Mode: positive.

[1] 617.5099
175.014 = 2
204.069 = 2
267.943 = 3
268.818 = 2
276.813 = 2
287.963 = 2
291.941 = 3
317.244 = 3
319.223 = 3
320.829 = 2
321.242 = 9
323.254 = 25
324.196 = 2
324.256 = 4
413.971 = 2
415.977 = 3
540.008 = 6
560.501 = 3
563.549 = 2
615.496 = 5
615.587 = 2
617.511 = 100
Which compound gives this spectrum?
Tentative composition C37H70NaO5+. The call may need more than this one scan. Retention time: 10.5 min.

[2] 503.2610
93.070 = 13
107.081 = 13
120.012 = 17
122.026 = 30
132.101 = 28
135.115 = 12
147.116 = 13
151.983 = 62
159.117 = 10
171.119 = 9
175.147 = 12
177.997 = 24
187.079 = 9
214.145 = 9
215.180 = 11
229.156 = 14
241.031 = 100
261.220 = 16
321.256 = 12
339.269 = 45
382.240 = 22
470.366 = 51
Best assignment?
Low-mass fragments fit 147.116 C11H15+, 107.081 C3H11N2O2+, 93.070 C7H9+. Retention time: 6.2 min.

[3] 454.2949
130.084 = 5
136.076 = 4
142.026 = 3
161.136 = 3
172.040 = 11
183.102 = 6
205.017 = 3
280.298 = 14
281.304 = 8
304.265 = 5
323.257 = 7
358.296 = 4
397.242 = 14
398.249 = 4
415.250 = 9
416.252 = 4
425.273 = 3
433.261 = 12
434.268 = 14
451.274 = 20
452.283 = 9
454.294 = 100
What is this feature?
Ion formula C23H45NNaO4S+; adduct and structure open. This ion alone may not settle the call. Retention time: 6.9 min.

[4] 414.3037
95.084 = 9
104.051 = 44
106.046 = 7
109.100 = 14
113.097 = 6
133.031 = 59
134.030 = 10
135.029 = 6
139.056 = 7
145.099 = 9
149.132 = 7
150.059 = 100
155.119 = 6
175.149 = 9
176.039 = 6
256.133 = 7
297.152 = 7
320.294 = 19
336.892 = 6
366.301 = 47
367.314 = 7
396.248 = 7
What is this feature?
Ion formula C23H44NO3S+; adduct and structure open. This ion alone may not settle the call. Retention time: 6.9 min.

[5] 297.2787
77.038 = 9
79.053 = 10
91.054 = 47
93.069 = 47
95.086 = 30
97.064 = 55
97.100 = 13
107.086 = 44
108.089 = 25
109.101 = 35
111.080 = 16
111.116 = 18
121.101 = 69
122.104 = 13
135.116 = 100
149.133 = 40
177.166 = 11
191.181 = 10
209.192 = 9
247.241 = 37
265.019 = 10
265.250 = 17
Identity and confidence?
Tentatively the lipid FA 18:1 methyl ester (C19H36O2, [M+H]+). This scan alone may not settle the call. Retention time: 9.3 min.
Assigned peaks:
  77.038: C6H5+
  91.054: C7H7+
  95.086: C7H11+
  97.100: C7H13+
  107.086: C8H11+
  109.101: C8H13+
  111.080: C7H11O+
  111.116: C8H15+
  121.101: C9H13+
  135.116: C10H15+
  149.133: C11H17+
  247.241: C18H31+ loss of CH6O2

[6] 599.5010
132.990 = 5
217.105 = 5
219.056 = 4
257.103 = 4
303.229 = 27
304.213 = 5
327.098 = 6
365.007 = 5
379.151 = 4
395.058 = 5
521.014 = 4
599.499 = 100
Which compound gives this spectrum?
Tentative composition C37H68NaO4+. Retention time: 11.5 min.

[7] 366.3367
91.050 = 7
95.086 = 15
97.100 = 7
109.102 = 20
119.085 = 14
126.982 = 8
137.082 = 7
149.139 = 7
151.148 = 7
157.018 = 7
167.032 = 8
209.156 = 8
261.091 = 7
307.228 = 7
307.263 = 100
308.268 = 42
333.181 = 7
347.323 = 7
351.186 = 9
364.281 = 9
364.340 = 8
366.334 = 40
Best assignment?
Tentative composition C23H44NO2+. Retention time: 6.7 min.
Assigned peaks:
  95.086: C7H11+
  97.100: C7H13+
  119.085: C9H11+
  151.148: C11H19+
  307.263: C20H35O2+ loss of C3H9N
  366.334: C23H44NO2+ precursor

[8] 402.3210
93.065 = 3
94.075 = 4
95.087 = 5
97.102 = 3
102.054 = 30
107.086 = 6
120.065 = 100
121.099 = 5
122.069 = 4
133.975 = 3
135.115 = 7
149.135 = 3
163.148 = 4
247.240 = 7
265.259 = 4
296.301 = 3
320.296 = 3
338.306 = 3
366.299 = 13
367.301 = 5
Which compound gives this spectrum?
Likely formula C22H43NO5 ([M+H]+, ion C22H44NO5+). Likely class: Carboxylic acids and derivatives. Retention time: 6.3 min.
Assigned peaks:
  102.054: C4H8NO2+
  107.086: C8H11+
  120.065: C4H10NO3+
  366.299: C22H40NO3+ loss of 2 H2O

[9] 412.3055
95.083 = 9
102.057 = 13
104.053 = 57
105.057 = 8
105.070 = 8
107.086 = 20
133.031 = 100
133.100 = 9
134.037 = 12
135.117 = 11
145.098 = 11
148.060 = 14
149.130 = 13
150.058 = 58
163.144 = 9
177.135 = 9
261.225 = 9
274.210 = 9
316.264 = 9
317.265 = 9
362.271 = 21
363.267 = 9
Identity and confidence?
Tentative composition C23H42NO5+. Some main peaks are unassigned, so the spectrum may be mixed. Retention time: 7.3 min.

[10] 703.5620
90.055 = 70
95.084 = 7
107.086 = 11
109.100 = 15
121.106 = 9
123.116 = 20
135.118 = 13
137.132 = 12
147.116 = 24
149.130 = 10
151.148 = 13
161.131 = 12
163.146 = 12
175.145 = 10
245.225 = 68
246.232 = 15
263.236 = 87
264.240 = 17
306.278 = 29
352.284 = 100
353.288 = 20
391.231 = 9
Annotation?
Tentative composition C42H75N2O6+. Retention time: 7.3 min.
Assigned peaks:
  90.055: C3H8NO2+
  95.084: C7H11+
  107.086: C8H11+
  109.100: C8H13+
  123.116: C9H15+
  137.132: C10H17+
  147.116: C11H15+
  151.148: C11H19+
  245.225: C18H29+
  263.236: C18H31O+
  306.278: C20H36NO+
  352.284: C21H38NO3+

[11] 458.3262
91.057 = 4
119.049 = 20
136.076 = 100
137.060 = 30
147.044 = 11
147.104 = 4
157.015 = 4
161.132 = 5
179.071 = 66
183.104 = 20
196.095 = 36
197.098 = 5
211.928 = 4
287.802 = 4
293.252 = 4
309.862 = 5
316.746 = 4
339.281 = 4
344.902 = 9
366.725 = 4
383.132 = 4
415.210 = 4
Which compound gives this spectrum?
Tentative composition C28H44NO4+. Retention time: 7.8 min.
Ranked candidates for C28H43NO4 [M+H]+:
  CCCCCCCCCCCCCC=CC=CC(=O)NC(Cc1ccc(O)cc1)C(=O)OC (in silico) (0.15)
  other (0.85)
Assigned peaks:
  119.049: C8H7O+
  136.076: C8H10NO+
  137.060: C8H9O2+
  147.044: C9H7O2+
  161.132: C12H17+
  183.104: C13H13N+•

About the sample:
Species: Mus musculus
Instrument: impact
Sample: extract: methanol-water (1:1); material: caecum tissue; method: C18 RP-UHPLC, Bruker Maxis Impact, positive ESI; health: healthy
Study: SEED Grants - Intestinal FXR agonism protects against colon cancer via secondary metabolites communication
